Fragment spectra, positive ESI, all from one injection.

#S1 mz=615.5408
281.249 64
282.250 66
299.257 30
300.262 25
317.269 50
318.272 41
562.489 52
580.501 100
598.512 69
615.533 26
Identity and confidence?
Best ion formula, uncertain: C36H72NO6+. What was isolated is the M+1 isotope of that ion. RT = 2.8 min

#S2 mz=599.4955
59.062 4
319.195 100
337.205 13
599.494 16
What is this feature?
Best ion formula, uncertain: C34H67N2O6+. Another ion of the same compound would help confirm this. RT = 1.9 min

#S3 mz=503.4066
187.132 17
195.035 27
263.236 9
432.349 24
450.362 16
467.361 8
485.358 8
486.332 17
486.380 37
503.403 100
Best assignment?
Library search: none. No formula scored well. Mass differences fit NH3 to 486.380. RT = 1.2 min

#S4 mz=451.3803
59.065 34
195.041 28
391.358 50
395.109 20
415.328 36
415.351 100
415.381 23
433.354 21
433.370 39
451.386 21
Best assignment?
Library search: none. No formula scored well. Mass differences fit H2O to 433.370, C2H4O2 to 391.358. RT = 1.2 min

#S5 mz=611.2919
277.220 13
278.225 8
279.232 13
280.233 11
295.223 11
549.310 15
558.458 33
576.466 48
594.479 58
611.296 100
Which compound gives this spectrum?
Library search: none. No formula scored well. RT = 2.2 min

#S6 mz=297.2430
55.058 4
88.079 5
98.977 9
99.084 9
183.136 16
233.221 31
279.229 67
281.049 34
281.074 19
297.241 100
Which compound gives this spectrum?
The ion is C18H33O3+. This scan alone may not settle the call. RT = 0.9 min

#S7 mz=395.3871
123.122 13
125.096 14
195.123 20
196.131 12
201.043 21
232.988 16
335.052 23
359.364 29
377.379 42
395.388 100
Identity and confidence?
Best ion formula, uncertain: C26H51O2+. This scan alone may not settle the call. RT = 3.7 min

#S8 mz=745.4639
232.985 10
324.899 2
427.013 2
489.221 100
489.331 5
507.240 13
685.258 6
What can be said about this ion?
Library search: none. Ranked ion formulas (unconfirmed): C44H66NaO8+, score 0.09. RT = 2.4 min

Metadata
Sample origin: Homo sapiens
Run details: clinical group: bipolar disorder; material: fasted plasma; method: positive mode QTOF
Title: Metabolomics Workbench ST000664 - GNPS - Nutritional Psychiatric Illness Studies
